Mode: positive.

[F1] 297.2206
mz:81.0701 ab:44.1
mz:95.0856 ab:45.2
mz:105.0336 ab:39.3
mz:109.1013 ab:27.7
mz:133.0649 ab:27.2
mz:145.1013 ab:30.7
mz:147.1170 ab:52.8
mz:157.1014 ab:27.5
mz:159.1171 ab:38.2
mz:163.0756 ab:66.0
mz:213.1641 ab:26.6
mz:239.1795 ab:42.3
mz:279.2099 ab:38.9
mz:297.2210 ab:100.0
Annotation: Ion formula probably C21H29O+. Estimated probability 0.82. Eluted at 194 s.
Peak formulas, by exact mass: 297.2210 = C21H29O+ precursor | 279.2099 = C21H27+ (loss of H2O) | 239.1795 = C18H23+ (loss of C3H6O) | 213.1641 = C16H21+ (loss of C5H8O) | 159.1171 = C12H15+ (loss of C9H14O) | 157.1014 = C12H13+ (loss of C9H16O) | 147.1170 = C11H15+ (loss of C10H14O) | 145.1013 = C11H13+ (loss of C10H16O) | 133.0649 = C9H9O+ (loss of C12H20) | 109.1013 = C8H13+ (loss of C13H16O) | 105.0336 = C7H5O+ (loss of C14H24) | 95.0856 = C7H11+ | 81.0701 = C6H9+

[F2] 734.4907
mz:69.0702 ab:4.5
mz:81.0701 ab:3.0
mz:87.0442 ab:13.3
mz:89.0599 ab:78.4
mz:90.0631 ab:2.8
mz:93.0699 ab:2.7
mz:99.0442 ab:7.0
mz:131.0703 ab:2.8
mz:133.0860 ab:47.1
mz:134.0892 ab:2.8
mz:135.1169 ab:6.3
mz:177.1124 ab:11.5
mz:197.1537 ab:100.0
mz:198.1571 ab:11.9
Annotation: Low-mass fragments fit 135.1169 C10H15+, 89.0599 C4H9O2+, 87.0442 C4H7O2+. Ranked ion formulas (unconfirmed): C34H72NO15+, score 0.09. Eluted at 196 s.

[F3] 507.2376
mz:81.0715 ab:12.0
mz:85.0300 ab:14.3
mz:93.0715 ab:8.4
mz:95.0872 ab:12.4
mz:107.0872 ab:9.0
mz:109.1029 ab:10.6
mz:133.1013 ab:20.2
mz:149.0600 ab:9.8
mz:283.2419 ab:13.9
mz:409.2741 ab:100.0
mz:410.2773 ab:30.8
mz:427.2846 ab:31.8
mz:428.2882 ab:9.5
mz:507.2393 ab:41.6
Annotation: Low-mass fragments fit 133.1013 C10H13+. Eluted at 196 s.

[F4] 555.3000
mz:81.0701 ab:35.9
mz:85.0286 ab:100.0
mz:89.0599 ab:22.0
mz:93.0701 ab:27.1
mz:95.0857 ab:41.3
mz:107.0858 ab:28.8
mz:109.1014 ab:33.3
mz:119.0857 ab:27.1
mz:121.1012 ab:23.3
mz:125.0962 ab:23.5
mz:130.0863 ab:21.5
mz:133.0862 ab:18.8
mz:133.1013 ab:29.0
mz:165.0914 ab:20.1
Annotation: Low-mass fragments fit 133.1013 C10H13+, 121.1012 C9H13+, 119.0857 C9H11+, 109.1014 C8H13+, 107.0858 C8H11+, 95.0857 C7H11+, 93.0701 C7H9+, 89.0599 C4H9O2+, 85.0286 C4H5O2+, 81.0701 C6H9+. Eluted at 198 s.

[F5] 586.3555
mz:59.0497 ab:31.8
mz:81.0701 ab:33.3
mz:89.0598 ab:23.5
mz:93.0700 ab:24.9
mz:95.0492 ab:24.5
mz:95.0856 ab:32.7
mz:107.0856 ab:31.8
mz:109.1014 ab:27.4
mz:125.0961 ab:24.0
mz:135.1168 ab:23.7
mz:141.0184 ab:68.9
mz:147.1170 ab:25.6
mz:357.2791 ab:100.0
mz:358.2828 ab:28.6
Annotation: Low-mass fragments fit 147.1170 C11H15+, 135.1168 C10H15+, 109.1014 C8H13+, 107.0856 C8H11+, 95.0856 C7H11+, 93.0700 C7H9+, 89.0598 C4H9O2+, 81.0701 C6H9+, 59.0497 C3H7O+. Eluted at 200 s.

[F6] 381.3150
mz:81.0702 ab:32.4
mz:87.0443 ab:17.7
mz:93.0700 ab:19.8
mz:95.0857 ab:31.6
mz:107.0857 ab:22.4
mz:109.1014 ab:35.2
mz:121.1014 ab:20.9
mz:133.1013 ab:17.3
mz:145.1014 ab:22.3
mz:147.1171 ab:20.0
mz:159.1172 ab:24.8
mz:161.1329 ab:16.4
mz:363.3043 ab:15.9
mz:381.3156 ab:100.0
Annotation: Losses from the precursor: H2O to 363.3043. Low-mass fragments fit 161.1329 C12H17+, 159.1172 C12H15+, 147.1171 C11H15+, 145.1014 C11H13+, 133.1013 C10H13+, 121.1014 C9H13+, 109.1014 C8H13+, 107.0857 C8H11+, 95.0857 C7H11+, 93.0700 C7H9+, 87.0443 C4H7O2+, 81.0702 C6H9+. Eluted at 203 s.

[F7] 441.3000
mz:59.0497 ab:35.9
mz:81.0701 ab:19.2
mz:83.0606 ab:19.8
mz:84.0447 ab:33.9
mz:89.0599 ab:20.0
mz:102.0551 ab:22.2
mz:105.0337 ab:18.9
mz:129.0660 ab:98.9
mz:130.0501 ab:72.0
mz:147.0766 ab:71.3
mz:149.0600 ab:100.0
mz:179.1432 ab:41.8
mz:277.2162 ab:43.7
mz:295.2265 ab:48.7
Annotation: Low-mass fragments fit 147.0766 C5H11N2O3+, 130.0501 C5H8NO3+, 129.0660 C5H9N2O2+, 102.0551 C4H8NO2+, 89.0599 C4H9O2+, 84.0447 C4H6NO+, 83.0606 C4H7N2+, 81.0701 C6H9+, 59.0497 C3H7O+. Eluted at 205 s.

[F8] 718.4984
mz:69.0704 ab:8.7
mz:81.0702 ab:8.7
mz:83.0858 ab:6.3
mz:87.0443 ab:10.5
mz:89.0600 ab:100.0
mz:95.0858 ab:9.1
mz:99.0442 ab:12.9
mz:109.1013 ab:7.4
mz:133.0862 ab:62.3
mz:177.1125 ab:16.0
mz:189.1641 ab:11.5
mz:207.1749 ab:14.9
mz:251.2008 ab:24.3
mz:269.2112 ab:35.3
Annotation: Low-mass fragments fit 109.1013 C8H13+, 95.0858 C7H11+, 89.0600 C4H9O2+, 87.0443 C4H7O2+, 83.0858 C6H11+, 81.0702 C6H9+, 69.0704 C5H9+. Ranked ion formulas (unconfirmed): C38H73NO9P+, score 0.13. Eluted at 206 s.

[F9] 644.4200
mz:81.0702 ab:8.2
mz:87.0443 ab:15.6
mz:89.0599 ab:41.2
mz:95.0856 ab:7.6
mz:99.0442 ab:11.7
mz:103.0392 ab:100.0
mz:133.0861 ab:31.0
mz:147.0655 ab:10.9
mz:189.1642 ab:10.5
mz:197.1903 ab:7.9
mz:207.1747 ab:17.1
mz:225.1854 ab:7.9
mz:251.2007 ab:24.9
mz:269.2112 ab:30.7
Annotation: Ion formula probably C30H62NO13+. Estimated probability 0.53. Eluted at 206 s.
Peak formulas, by exact mass: 269.2112 = C16H29O3+ | 251.2007 = C16H27O2+ | 225.1854 = C14H25O2+ | 207.1747 = C14H23O+ | 197.1903 = C13H25O+ | 189.1642 = C14H21+ | 147.0655 = C6H11O4+ | 133.0861 = C6H13O3+ | 103.0392 = C4H7O3+ | 99.0442 = C5H7O2+ | 95.0856 = C7H11+ | 89.0599 = C4H9O2+ | 87.0443 = C4H7O2+ | 81.0702 = C6H9+

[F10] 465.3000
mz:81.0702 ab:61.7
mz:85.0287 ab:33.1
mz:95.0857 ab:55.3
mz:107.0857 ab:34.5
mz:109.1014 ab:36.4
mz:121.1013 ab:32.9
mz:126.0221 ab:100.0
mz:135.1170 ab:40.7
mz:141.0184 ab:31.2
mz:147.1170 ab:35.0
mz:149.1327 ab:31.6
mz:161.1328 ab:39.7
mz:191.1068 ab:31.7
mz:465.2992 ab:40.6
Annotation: Ion formula probably C28H42NaO4+. Another ion of the same compound would help confirm this. Estimated probability 0.83. Eluted at 207 s.
Peak formulas, by exact mass: 465.2992 = C28H42NaO4+ precursor | 191.1068 = C12H15O2+ | 161.1328 = C12H17+ | 149.1327 = C11H17+ | 147.1170 = C11H15+ | 141.0184 = C6H5O4+ | 135.1170 = C10H15+ | 121.1013 = C9H13+ | 109.1014 = C8H13+ | 107.0857 = C8H11+ | 95.0857 = C7H11+ | 85.0287 = C4H5O2+ | 81.0702 = C6H9+

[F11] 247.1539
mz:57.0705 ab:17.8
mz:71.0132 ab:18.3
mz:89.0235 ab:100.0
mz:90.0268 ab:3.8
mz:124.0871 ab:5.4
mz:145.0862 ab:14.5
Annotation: [M+H]+ of C12H22O5; best candidate, uncertain: dibutyl (s)-malate, CCCCOC(=O)CC(O)C(=O)OCCCC. Likely class: Hydroxy acids and derivatives. Estimated probability 0.67. Eluted at 207 s.
Peak formulas, by exact mass: 145.0862 = C7H13O3+ (loss of C5H10O2) | 89.0235 = C3H5O3+ (loss of C9H18O2) | 71.0132 = C3H3O2+ (loss of C9H20O3) | 57.0705 = C4H9+ (loss of C8H14O5)
Structure candidates for C12H22O5 [M+H]+, most likely first: dibutyl (s)-malate, CCCCOC(=O)CC(O)C(=O)OCCCC 0.67 | other 0.33

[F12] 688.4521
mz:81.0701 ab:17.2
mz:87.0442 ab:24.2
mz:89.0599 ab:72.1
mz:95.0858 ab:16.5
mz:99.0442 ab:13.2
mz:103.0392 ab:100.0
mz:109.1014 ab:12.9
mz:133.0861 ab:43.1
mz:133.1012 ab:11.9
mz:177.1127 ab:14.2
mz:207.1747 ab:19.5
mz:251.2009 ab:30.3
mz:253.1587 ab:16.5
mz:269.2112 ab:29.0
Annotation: Low-mass fragments fit 133.1012 C10H13+, 109.1014 C8H13+, 103.0392 C4H7O3+, 95.0858 C7H11+, 89.0599 C4H9O2+, 87.0442 C4H7O2+, 81.0701 C6H9+. Eluted at 208 s.

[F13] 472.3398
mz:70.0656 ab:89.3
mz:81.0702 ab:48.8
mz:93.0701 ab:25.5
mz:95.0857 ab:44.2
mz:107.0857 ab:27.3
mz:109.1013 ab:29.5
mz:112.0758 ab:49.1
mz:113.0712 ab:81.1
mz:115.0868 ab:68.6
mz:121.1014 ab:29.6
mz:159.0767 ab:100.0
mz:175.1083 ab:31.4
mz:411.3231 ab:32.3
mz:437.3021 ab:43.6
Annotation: Losses from the precursor: H2O + NH3 to 437.3021. Low-mass fragments fit 159.0767 C6H11N2O3+, 121.1014 C9H13+, 115.0868 C5H11N2O+, 113.0712 C5H9N2O+, 109.1013 C8H13+, 107.0857 C8H11+, 95.0857 C7H11+, 93.0701 C7H9+, 81.0702 C6H9+, 70.0656 C4H8N+. Eluted at 209 s.

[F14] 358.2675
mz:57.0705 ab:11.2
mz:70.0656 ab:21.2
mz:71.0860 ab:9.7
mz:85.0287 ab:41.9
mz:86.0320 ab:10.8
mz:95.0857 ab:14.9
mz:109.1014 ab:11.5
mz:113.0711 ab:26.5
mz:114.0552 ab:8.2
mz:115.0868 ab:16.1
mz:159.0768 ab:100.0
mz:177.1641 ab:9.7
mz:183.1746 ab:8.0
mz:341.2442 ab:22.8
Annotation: Tentatively Citrulline-C12:0, CCCCCCCCCCCC(=O)NC(CCCNC(N)=O)C(=O)O or a related isomer (C18H35N3O4, [M+H]+). The candidate was generated in silico. Estimated probability 0.89. Eluted at 209 s.
Peak formulas, by exact mass: 341.2442 = C18H33N2O4+ (loss of NH3) | 183.1746 = C12H23O+ (loss of C6H13N3O3) | 177.1641 = C13H21+ (loss of C5H15N3O4) | 159.0768 = C6H11N2O3+ (loss of C12H25NO) | 115.0868 = C5H11N2O+ | 114.0552 = C5H8NO2+ | 113.0711 = C5H9N2O+ | 109.1014 = C8H13+ | 95.0857 = C7H11+ | 85.0287 = C4H5O2+ | 71.0860 = C5H11+ | 70.0656 = C4H8N+ | 57.0705 = C4H9+
Structure candidates for C18H35N3O4 [M+H]+, most likely first: Citrulline-C12:0, CCCCCCCCCCCC(=O)NC(CCCNC(N)=O)C(=O)O (in silico) 0.89 | other 0.11

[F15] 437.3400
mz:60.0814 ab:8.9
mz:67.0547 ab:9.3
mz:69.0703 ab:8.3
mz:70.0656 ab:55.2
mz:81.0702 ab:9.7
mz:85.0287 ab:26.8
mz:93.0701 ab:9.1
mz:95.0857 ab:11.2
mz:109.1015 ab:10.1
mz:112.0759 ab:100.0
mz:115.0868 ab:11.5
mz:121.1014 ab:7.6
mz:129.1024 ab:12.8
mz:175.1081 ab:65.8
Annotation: Ion C25H45N2O4+, likely [M+H]+ of C25H44N2O4; structure open. Likely class: Carboxylic acids and derivatives. Estimated probability 0.88. Eluted at 219 s.
Peak formulas, by exact mass: 175.1081 = C7H15N2O3+ | 129.1024 = C6H13N2O+ | 121.1014 = C9H13+ | 115.0868 = C5H11N2O+ | 112.0759 = C6H10NO+ | 109.1015 = C8H13+ | 95.0857 = C7H11+ | 93.0701 = C7H9+ | 85.0287 = C4H5O2+ | 81.0702 = C6H9+ | 70.0656 = C4H8N+ | 69.0703 = C5H9+ | 67.0547 = C5H7+ | 60.0814 = C3H10N+
Structure candidates for C25H44N2O4 [M+H]+, most likely first: CCCCCC=CCC=CCCCCCCCC(=O)NC(CCCNC(C)=O)C(=O)O (in silico) 0.10 | other 0.90

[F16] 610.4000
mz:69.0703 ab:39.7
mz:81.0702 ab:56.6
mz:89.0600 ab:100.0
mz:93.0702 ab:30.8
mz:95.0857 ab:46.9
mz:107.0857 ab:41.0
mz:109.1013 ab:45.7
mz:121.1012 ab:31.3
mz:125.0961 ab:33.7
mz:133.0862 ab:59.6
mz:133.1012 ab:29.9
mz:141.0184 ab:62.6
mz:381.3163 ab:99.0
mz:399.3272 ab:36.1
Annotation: Low-mass fragments fit 133.1012 C10H13+, 121.1012 C9H13+, 109.1013 C8H13+, 107.0857 C8H11+, 95.0857 C7H11+, 93.0702 C7H9+, 89.0600 C4H9O2+, 81.0702 C6H9+, 69.0703 C5H9+. Eluted at 219 s.

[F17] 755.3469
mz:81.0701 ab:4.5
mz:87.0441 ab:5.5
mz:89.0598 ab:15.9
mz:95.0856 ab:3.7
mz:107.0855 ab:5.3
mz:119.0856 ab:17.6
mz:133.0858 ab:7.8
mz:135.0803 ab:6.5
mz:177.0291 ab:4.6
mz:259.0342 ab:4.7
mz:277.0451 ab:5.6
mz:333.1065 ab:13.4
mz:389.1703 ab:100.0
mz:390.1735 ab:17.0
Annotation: Ion formula probably C32H62NaO14P2+. Another ion of the same compound would help confirm this. Estimated probability 0.74. Eluted at 221 s.
Peak formulas, by exact mass: 389.1703 = C16H31NaO7P+ | 277.0451 = C8H15NaO7P+ | 259.0342 = C8H13NaO6P+ | 177.0291 = C4H11NaO4P+ | 135.0803 = C9H11O+ | 133.0858 = C6H13O3+ | 119.0856 = C9H11+ | 107.0855 = C8H11+ | 89.0598 = C4H9O2+ | 87.0441 = C4H7O2+ | 81.0701 = C6H9+

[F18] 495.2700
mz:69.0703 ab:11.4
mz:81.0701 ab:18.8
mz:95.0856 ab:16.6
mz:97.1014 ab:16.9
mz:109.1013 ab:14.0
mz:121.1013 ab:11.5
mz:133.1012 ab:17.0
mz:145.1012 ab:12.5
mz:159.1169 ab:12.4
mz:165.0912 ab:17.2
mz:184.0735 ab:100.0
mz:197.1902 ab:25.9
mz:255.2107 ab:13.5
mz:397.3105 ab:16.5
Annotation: Low-mass fragments fit 159.1169 C12H15+, 145.1012 C11H13+, 133.1012 C10H13+, 121.1013 C9H13+, 109.1013 C8H13+, 97.1014 C7H13+, 95.0856 C7H11+, 81.0701 C6H9+, 69.0703 C5H9+. Ranked ion formulas (unconfirmed): C25H39N2O8+, score 0.13. Eluted at 225 s.

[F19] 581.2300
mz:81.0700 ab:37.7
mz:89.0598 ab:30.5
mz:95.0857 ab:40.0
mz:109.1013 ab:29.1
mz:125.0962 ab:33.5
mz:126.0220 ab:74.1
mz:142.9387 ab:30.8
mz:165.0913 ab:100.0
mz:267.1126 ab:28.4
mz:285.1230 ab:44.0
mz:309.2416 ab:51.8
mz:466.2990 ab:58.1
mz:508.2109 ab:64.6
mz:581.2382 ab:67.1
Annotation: Low-mass fragments fit 109.1013 C8H13+, 95.0857 C7H11+, 89.0598 C4H9O2+, 81.0700 C6H9+. Eluted at 228 s.

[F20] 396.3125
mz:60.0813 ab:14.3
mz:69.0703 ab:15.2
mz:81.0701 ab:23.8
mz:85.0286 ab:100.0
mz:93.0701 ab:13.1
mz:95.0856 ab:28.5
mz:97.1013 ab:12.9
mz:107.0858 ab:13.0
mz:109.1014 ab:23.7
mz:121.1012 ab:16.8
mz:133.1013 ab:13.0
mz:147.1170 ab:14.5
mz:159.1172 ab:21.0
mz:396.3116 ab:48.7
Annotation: Ranked ion formulas (unconfirmed): C23H42NO4+, score 0.65. Under C23H42NO4+: fragment formulas: 159.1172 C12H15+, 147.1170 C11H15+, 133.1013 C10H13+, 121.1012 C9H13+, 109.1014 C8H13+, 107.0858 C8H11+, 97.1013 C7H13+, 95.0856 C7H11+, 93.0701 C7H9+, 85.0286 C4H5O2+, 81.0701 C6H9+, 69.0703 C5H9+, 60.0813 C3H10N+. Eluted at 231 s.

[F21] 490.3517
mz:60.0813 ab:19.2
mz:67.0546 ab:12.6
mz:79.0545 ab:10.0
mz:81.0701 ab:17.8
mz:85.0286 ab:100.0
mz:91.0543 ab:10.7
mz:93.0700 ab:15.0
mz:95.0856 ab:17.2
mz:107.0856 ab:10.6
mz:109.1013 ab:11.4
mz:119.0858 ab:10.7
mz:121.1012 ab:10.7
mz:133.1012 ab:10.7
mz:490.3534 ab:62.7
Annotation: A weak lead: CAR 22:5;O, C29H47NO5, [M+H]+. Estimated probability 0.50. Eluted at 236 s.
Peak formulas, by exact mass: 490.3534 = C29H48NO5+ precursor | 133.1012 = C10H13+ | 121.1012 = C9H13+ | 119.0858 = C9H11+ | 109.1013 = C8H13+ | 107.0856 = C8H11+ | 95.0856 = C7H11+ | 93.0700 = C7H9+ | 91.0543 = C7H7+ | 85.0286 = C4H5O2+ | 81.0701 = C6H9+ | 79.0545 = C6H7+ | 67.0546 = C5H7+ | 60.0813 = C3H10N+

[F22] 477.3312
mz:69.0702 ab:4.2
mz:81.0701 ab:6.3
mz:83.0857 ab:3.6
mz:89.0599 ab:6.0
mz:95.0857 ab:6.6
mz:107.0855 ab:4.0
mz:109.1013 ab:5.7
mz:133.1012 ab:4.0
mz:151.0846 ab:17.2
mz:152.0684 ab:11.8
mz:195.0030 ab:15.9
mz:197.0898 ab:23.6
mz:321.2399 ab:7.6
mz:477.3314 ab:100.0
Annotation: Ion C25H46N2NaO5+, likely [M+Na]+ of C25H46N2O5; structure open. Another ion of the same compound would help confirm this. Estimated probability 0.89. Eluted at 239 s.
Peak formulas, by exact mass: 477.3314 = C25H46N2NaO5+ precursor | 197.0898 = C7H14N2NaO3+ | 152.0684 = C6H11NNaO2+ | 151.0846 = C6H12N2NaO+ | 133.1012 = C10H13+ | 109.1013 = C8H13+ | 107.0855 = C8H11+ | 95.0857 = C7H11+ | 83.0857 = C6H11+ | 81.0701 = C6H9+ | 69.0702 = C5H9+

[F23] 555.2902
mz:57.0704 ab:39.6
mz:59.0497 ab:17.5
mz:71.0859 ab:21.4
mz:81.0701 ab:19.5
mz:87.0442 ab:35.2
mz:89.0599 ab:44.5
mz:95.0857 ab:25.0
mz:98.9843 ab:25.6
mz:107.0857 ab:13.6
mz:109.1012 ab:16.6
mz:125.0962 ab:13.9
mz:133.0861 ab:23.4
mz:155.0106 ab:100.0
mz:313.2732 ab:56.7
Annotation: Low-mass fragments fit 109.1012 C8H13+, 107.0857 C8H11+, 95.0857 C7H11+, 89.0599 C4H9O2+, 87.0442 C4H7O2+, 81.0701 C6H9+, 71.0859 C5H11+, 59.0497 C3H7O+, 57.0704 C4H9+. Eluted at 242 s.

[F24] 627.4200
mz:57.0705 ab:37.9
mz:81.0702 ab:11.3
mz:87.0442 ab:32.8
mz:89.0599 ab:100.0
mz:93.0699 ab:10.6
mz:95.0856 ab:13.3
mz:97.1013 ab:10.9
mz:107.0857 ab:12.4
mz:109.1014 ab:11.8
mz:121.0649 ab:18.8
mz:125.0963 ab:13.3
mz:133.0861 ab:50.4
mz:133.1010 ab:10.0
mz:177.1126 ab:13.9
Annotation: Low-mass fragments fit 133.1010 C10H13+, 109.1014 C8H13+, 107.0857 C8H11+, 97.1013 C7H13+, 95.0856 C7H11+, 93.0699 C7H9+, 89.0599 C4H9O2+, 87.0442 C4H7O2+, 81.0702 C6H9+, 57.0705 C4H9+. Eluted at 246 s.

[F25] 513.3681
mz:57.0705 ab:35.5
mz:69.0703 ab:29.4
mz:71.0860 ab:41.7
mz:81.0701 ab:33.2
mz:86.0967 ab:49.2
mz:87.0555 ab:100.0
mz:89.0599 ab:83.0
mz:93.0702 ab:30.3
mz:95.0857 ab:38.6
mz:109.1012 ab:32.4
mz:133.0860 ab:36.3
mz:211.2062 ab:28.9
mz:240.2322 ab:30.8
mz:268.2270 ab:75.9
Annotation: Low-mass fragments fit 109.1012 C8H13+, 95.0857 C7H11+, 93.0702 C7H9+, 89.0599 C4H9O2+, 87.0555 C3H7N2O+, 86.0967 C5H12N+, 81.0701 C6H9+, 71.0860 C5H11+, 69.0703 C5H9+, 57.0705 C4H9+. Eluted at 248 s.

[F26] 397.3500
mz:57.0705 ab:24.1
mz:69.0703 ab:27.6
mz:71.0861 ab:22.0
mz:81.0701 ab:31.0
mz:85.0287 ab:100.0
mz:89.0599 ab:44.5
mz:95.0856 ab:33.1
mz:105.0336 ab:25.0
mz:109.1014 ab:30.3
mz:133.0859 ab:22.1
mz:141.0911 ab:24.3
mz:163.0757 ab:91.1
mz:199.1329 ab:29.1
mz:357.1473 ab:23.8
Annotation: Low-mass fragments fit 109.1014 C8H13+, 95.0856 C7H11+, 89.0599 C4H9O2+, 85.0287 C4H5O2+, 81.0701 C6H9+, 71.0861 C5H11+, 69.0703 C5H9+, 57.0705 C4H9+. Eluted at 249 s.

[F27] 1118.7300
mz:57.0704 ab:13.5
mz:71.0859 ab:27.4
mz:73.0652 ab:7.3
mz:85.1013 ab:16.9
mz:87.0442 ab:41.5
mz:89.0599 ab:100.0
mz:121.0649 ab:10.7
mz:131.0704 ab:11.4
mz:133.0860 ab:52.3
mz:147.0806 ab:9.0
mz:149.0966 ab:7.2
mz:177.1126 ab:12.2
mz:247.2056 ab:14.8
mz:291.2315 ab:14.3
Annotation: Low-mass fragments fit 149.0966 C10H13O+, 89.0599 C4H9O2+, 87.0442 C4H7O2+, 85.1013 C6H13+, 73.0652 C4H9O+, 71.0859 C5H11+, 57.0704 C4H9+. Eluted at 262 s.

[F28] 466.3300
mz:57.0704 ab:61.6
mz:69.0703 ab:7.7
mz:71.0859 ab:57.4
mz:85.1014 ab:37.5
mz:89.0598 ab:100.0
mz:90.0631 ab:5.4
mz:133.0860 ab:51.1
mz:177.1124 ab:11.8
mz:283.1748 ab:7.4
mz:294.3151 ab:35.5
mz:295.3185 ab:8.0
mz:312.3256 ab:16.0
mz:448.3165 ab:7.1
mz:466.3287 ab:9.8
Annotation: Ion C23H49NO6P+, likely [M+H]+ of C23H48NO6P; structure open. Likely class: Glycerophospholipids. A better scan would help confirm this. Estimated probability 0.89. Eluted at 275 s.
Peak formulas, by exact mass: 466.3287 = C23H49NO6P+ precursor | 448.3165 = C23H47NO5P+ (loss of H2O) | 312.3256 = C20H42NO+ (loss of C3H7O5P) | 294.3151 = C20H40N+ (loss of C3H9O6P) | 85.1014 = C6H13+ | 71.0859 = C5H11+ | 69.0703 = C5H9+ | 57.0704 = C4H9+

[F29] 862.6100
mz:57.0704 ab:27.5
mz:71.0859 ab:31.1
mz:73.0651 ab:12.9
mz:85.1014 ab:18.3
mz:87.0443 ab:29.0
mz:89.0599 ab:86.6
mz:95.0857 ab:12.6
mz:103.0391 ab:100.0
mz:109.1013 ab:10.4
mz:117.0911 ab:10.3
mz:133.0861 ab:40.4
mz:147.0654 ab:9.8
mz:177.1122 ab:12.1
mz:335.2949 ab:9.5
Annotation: Low-mass fragments fit 109.1013 C8H13+, 103.0391 C4H7O3+, 95.0857 C7H11+, 89.0599 C4H9O2+, 87.0443 C4H7O2+, 85.1014 C6H13+, 73.0651 C4H9O+, 71.0859 C5H11+, 57.0704 C4H9+. Eluted at 298 s.

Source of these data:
Organism or sample type: Homo sapiens
MS platform: Q Exactive
Extract: ethanol-water (9:1)
Method: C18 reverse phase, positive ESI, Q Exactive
Time: day 5
Material: feces
